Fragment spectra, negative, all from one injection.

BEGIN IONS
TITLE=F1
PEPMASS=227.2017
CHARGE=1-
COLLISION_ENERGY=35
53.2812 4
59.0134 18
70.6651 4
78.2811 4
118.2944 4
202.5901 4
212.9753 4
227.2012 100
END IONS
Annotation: Composition C14H27O2-; not identified further. This scan alone may not settle the call. It comes off at 4.1 min.

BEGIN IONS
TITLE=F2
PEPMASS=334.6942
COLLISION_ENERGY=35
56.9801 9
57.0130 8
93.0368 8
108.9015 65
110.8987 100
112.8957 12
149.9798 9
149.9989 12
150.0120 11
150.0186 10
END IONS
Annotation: Reads as inorganic or metal-containing ion. It comes off at 4.1 min.

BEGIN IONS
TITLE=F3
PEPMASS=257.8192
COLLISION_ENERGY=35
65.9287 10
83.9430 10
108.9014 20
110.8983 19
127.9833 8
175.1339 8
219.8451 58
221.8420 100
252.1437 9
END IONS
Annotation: Reads as inorganic or metal-containing ion. It comes off at 4.1 min.

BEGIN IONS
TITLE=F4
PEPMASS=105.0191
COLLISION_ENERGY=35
59.0135 100 C2H3O2- (CH2O2 lost)
END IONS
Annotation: Composition C3H5O4-; not identified further. This scan alone may not settle the call. It comes off at 4.2 min.

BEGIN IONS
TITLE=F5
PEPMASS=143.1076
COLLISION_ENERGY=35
59.0135 100 C2H3O2- (C6H12 lost)
143.1074 38 precursor
END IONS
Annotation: C8H15O2-; most likely C8H16O2 as [M-H]-. No structure assigned. This scan alone may not settle the call. It comes off at 4.2 min.
Structure candidates for C8H16O2 [M-H]-, most likely first: 0.22 Hexyl acetate, CCCCCCOC(C)=O; 0.78 something else

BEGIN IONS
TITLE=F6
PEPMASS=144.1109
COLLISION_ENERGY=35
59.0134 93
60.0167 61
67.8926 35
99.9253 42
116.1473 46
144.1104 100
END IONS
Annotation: Tentative composition C8H15O2-. What was isolated is the M+1 isotope of that ion. It comes off at 4.2 min.

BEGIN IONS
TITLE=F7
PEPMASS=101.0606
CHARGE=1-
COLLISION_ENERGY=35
59.0135 100 C2H3O2- (C3H6 lost)
62.7643 16
69.3145 14
82.2587 16
101.0601 32 precursor
END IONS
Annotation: Composition C5H9O2-; not identified further. This scan alone may not settle the call. It comes off at 4.2 min.

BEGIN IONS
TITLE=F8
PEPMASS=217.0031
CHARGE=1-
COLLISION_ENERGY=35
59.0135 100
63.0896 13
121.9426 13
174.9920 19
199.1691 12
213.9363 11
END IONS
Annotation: Losses from the precursor: C2H2O to 174.9920. Candidate ion formulas, none certain: C4H11O6P2- (score 0.12, explains 51%). It comes off at 4.2 min.

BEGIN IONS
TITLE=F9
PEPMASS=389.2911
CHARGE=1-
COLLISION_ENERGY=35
59.0135 100 C2H3O2-
92.9275 4
150.0415 4
204.0522 11
282.0839 6
336.0941 4
END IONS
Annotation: Tentative composition C21H41O6-. It comes off at 4.2 min.

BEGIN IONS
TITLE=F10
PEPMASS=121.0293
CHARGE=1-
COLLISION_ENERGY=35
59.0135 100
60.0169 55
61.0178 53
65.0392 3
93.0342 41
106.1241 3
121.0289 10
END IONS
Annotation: C7H5O2-; most likely C7H6O2 as [M-H]-. No structure assigned. It comes off at 4.2 min.

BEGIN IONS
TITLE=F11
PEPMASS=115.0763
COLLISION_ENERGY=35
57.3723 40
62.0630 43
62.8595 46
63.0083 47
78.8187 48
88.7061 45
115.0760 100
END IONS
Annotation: Composition C6H11O2-; not identified further. This scan alone may not settle the call. Much of the strong signal is not assigned to this ion. It comes off at 4.2 min.

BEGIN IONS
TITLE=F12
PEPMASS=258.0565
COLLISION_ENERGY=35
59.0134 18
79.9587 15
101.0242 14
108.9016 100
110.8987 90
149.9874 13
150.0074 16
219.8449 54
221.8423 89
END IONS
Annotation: Reads as inorganic or metal-containing ion. It comes off at 4.2 min.

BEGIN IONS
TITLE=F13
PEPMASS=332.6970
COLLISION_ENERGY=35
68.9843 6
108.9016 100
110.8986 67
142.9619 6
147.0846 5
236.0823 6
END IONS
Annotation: Reads as inorganic or metal-containing ion. It comes off at 4.3 min.

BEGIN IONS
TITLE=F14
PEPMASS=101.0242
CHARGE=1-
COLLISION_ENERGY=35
57.0341 8 C3H5O- (CO2 lost)
59.0135 100 C2H3O2- (C2H2O lost)
61.1966 8
END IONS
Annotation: Composition C4H5O3-; not identified further. It comes off at 4.3 min.

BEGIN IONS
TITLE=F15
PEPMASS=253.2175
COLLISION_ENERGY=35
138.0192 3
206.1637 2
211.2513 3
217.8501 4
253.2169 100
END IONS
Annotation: Tentative composition C16H29O2-. It comes off at 4.3 min.

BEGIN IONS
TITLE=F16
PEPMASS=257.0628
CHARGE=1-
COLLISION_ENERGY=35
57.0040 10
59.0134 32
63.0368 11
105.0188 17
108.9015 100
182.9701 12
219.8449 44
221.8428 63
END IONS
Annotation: Composition C8H15ClNO6-; not identified further. What was isolated is the M+1 isotope of that ion. It comes off at 4.3 min.

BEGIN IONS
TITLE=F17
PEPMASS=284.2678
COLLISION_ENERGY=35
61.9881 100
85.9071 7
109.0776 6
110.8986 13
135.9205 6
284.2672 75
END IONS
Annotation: Tentative composition C18H35O2-. What was isolated is the M+1 isotope of that ion. It comes off at 4.3 min.

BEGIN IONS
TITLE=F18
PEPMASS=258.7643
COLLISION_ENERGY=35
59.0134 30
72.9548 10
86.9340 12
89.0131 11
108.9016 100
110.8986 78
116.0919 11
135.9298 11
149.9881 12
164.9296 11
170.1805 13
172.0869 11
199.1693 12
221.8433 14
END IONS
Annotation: Reads as inorganic or metal-containing ion. The spectrum may be mixed. It comes off at 4.3 min.

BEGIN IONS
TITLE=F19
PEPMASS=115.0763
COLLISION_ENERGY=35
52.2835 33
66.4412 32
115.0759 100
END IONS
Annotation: Composition C6H11O2-; not identified further. This scan alone may not settle the call. It comes off at 4.3 min.

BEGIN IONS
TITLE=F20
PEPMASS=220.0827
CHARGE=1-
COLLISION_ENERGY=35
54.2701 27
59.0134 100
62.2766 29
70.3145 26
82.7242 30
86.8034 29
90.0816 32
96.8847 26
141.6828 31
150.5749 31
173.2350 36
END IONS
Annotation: C8H14NO6-; most likely C8H15NO6 as [M-H]-. No structure assigned. Much of the strong signal is not assigned to this ion. It comes off at 4.3 min.

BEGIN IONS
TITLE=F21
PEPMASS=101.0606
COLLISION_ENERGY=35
51.0618 10
59.0135 100 C2H3O2- (C3H6 lost)
60.0167 14
86.0048 10
89.0516 11
101.0602 17 precursor
END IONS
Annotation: Tentative composition C5H9O2-. The spectrum may be mixed. It comes off at 4.3 min.

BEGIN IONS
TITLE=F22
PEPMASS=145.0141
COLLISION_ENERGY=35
59.0135 100 C2H3O2- (C3H2O3 lost)
63.0624 13
74.9057 15
86.8798 14
100.9328 33
101.0240 40 C4H5O3- (CO2 lost)
107.8984 16
END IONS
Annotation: Composition C5H5O5-; not identified further. This scan alone may not settle the call. It comes off at 4.3 min.

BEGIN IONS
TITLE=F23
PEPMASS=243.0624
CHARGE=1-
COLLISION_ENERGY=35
59.0135 100 C2H3O2-
92.9275 5
94.9246 6
110.0240 10 C5H4NO2-
111.0197 4
140.0348 8 C6H6NO3-
153.0302 61 C6H5N2O3- (C3H6O3 lost)
180.8143 3
183.0407 5 C7H7N2O4- (C2H4O2 lost)
END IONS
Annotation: [M-H]- of C9H12N2O6; best candidate, uncertain: Pseudouridine, O=c1[nH]cc(C2OC(CO)C(O)C2O)c(=O)[nH]1. It comes off at 4.3 min.
Structure candidates for C9H12N2O6 [M-H]-, most likely first: 0.60 Pseudouridine, O=c1[nH]cc(C2OC(CO)C(O)C2O)c(=O)[nH]1; 0.04 O=c1cc(C2OC(CO)C(O)C2O)[nH]c(=O)[nH]1; 0.36 something else

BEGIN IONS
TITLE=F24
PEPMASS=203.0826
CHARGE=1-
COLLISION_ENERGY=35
59.0133 22 C2H3O2-
66.0521 10
66.9418 10
74.0244 50 C2H4NO2-
116.0502 100 C8H6N- (C3H5NO2 lost)
142.0657 31 C10H8N- (CH3NO2 lost)
143.1072 37
147.1736 11
203.0823 30 precursor
END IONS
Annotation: [M-H]- of C11H12N2O2; best candidate, uncertain: Tryptophan, NC(Cc1c[nH]c2ccccc12)C(=O)O. Likely class: Indoles and derivatives. It comes off at 4.4 min.
Structure candidates for C11H12N2O2 [M-H]-, most likely first: 0.55 Tryptophan, NC(Cc1c[nH]c2ccccc12)C(=O)O; 0.45 something else

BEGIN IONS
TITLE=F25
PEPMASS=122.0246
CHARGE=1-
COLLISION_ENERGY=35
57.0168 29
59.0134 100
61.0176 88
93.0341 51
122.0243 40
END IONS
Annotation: Tentative composition C6H4NO2-. It comes off at 4.4 min.

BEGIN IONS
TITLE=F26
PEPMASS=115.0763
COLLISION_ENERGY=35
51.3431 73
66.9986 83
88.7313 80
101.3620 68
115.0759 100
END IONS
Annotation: Tentative composition C6H11O2-. This scan alone may not settle the call. Much of the strong signal is not assigned to this ion. It comes off at 4.4 min.

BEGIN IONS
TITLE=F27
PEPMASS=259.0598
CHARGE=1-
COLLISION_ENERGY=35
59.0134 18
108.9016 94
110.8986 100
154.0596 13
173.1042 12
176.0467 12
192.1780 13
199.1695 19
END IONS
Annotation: Not annotated. The spectrum may be mixed. It comes off at 4.4 min.

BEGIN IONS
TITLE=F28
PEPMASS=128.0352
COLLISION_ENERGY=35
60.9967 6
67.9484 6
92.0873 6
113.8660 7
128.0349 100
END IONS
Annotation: Tentative composition C5H6NO3-. It comes off at 4.4 min.

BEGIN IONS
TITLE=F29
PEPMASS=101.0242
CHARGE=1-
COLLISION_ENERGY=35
59.0135 100 C2H3O2- (C2H2O lost)
73.0507 7
95.4438 7
97.6822 7
END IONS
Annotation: Composition C4H5O3-; not identified further. This scan alone may not settle the call. It comes off at 4.4 min.

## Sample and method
Sample origin: Vibrio cholerae
Mass spectrometer: Thermo Fusion Orbitrap
Sample: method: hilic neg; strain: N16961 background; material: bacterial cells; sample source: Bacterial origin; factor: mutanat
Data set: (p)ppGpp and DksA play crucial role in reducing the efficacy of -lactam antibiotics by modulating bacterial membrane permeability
